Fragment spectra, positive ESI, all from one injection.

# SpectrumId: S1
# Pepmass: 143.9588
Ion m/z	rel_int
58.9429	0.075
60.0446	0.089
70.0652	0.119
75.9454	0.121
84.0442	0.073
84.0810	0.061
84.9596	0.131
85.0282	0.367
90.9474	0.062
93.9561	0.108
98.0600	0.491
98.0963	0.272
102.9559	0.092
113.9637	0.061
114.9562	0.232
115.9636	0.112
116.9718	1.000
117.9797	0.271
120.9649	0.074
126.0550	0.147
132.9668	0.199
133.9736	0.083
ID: Reads as inorganic or metal-containing ion. Retention 379 s.

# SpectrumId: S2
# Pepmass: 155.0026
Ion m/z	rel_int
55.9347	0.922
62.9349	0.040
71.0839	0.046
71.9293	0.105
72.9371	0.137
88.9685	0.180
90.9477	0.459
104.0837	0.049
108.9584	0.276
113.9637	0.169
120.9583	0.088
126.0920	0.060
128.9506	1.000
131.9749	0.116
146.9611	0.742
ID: Reads as inorganic or metal-containing ion. Retention 380 s.

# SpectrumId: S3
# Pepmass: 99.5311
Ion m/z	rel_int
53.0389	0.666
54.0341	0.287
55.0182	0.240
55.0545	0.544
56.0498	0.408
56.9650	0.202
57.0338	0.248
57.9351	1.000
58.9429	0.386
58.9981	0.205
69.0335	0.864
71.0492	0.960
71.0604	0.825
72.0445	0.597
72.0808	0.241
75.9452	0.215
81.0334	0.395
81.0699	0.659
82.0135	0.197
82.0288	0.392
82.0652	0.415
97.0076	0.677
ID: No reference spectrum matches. No formula scored well. Retention 380 s.

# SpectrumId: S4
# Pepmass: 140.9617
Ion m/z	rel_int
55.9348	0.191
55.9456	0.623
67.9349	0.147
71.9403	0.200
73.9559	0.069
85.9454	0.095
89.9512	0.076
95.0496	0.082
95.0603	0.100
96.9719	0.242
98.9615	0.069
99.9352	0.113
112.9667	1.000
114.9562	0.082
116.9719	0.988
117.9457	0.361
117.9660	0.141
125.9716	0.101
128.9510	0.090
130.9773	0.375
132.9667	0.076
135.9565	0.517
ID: Reads as inorganic or metal-containing ion. Retention 381 s.

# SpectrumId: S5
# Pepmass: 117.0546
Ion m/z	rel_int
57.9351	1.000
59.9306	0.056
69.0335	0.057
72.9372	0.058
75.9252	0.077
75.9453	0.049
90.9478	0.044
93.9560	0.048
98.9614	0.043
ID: C5H9O3+; most likely C5H8O3 as [M+H]+. No structure assigned. Retention 382 s.

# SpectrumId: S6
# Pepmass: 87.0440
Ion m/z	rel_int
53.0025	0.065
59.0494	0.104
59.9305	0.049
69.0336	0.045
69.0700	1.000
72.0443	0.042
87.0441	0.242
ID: Composition C4H7O2+; not identified further. This scan alone may not settle the call. Some main peaks are unassigned, so the spectrum may be mixed. Retention 382 s.

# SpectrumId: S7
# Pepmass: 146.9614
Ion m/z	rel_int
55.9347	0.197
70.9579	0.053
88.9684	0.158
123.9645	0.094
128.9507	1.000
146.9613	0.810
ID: Reads as inorganic or metal-containing ion. Retention 382 s.

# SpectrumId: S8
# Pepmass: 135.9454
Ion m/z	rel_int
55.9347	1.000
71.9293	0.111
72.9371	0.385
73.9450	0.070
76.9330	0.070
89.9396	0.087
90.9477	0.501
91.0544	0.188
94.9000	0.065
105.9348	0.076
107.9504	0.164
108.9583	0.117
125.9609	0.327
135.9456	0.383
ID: Reads as inorganic or metal-containing ion. Retention 383 s.

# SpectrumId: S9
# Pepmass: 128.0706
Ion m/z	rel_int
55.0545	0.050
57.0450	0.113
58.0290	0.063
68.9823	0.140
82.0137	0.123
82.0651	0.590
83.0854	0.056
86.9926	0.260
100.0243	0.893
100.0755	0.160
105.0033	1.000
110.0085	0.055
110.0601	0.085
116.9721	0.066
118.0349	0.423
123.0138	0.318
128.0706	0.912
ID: Ion formula probably C6H10NO2+. Some main peaks are unassigned, so the spectrum may be mixed. Retention 383 s.

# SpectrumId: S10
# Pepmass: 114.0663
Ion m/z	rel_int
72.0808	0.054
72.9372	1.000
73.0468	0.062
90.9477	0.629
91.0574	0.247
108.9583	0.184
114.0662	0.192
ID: Ion formula probably C4H8N3O+. This spectrum alone may not be enough to confirm it. Some main peaks are unassigned, so the spectrum may be mixed. Retention 383 s.

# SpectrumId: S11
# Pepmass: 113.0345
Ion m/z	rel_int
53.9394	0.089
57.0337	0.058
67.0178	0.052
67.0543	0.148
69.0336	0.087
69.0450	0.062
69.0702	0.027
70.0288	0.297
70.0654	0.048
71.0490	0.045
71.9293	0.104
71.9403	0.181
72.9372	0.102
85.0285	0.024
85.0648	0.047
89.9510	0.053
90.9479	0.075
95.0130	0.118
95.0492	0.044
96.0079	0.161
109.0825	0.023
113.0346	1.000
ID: C4H5N2O2+; most likely C4H4N2O2 as [M+H]+. No structure assigned. Retention 384 s.

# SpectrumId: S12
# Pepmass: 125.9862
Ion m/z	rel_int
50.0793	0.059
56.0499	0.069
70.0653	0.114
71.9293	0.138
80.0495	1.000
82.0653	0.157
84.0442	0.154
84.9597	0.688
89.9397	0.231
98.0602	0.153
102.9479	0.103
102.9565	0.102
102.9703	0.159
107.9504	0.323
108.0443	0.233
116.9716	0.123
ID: Reads as inorganic or metal-containing ion. Retention 384 s.

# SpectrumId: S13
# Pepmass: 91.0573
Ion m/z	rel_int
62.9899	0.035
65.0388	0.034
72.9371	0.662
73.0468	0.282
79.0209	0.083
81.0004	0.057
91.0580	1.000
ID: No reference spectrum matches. No formula scored well. Losses from the precursor: H2O to 73.0468. Retention 384 s.

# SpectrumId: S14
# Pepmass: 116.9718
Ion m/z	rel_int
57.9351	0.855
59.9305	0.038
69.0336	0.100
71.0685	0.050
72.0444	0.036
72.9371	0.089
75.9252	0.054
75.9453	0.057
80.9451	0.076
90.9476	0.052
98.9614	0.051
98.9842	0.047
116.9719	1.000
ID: Reads as inorganic or metal-containing ion. Retention 385 s.

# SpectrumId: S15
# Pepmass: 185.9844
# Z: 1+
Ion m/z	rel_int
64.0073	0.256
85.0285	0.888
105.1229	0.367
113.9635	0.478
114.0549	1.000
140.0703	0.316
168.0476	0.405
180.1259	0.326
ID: Likely iron adduct ion: FeC5H8NO3+. This scan alone may not settle the call. Retention 385 s.

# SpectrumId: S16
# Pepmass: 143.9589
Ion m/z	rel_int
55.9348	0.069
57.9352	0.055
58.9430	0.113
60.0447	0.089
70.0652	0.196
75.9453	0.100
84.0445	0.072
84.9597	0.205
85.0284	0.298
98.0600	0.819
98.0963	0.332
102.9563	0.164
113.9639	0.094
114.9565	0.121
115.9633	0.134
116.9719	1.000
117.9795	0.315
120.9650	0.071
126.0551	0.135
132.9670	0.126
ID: Reads as inorganic or metal-containing ion. Retention 386 s.

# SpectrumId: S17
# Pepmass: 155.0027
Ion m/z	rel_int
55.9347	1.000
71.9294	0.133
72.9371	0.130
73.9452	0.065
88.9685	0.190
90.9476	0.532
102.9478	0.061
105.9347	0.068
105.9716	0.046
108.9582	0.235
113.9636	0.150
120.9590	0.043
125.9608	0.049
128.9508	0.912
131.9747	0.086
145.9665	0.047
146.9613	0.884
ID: Reads as inorganic or metal-containing ion. Retention 387 s.

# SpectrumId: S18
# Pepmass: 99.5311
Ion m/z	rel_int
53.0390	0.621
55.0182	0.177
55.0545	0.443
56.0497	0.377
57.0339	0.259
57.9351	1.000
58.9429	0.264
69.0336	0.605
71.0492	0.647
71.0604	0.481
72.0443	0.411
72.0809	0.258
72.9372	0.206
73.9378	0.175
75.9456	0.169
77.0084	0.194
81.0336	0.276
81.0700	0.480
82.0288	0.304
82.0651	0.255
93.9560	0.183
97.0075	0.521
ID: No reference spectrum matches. No formula scored well. Retention 387 s.

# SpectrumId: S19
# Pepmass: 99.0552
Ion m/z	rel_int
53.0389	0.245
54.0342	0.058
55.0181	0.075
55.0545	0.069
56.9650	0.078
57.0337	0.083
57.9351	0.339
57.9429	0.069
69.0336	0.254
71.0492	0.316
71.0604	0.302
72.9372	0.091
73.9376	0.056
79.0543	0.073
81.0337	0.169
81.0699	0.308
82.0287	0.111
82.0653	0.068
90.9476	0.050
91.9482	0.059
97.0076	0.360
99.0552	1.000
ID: Composition C4H7N2O+; not identified further. Retention 387 s.

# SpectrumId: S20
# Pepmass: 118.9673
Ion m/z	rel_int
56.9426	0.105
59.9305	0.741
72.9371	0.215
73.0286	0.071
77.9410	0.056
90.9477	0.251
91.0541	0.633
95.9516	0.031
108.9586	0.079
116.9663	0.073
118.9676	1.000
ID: Reads as inorganic or metal-containing ion. Retention 388 s.

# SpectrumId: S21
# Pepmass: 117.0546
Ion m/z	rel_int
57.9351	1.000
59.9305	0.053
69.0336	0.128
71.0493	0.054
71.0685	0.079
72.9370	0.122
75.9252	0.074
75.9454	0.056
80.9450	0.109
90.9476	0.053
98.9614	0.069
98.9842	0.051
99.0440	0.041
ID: C5H9O3+; most likely C5H8O3 as [M+H]+. No structure assigned. Retention 388 s.

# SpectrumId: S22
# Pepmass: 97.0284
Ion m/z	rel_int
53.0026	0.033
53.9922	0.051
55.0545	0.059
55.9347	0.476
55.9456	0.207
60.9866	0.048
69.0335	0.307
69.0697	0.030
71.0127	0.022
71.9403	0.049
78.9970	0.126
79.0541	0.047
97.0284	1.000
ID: Ion formula probably C5H5O2+. Retention 388 s.

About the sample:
Species: Homo sapiens
This injection: method: LC-MS/MS positive, data-dependent MS2 setting IE1; material: plasma
Dataset: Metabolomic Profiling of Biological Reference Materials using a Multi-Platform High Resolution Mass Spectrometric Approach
Tags: Metabolomics, Biofluid
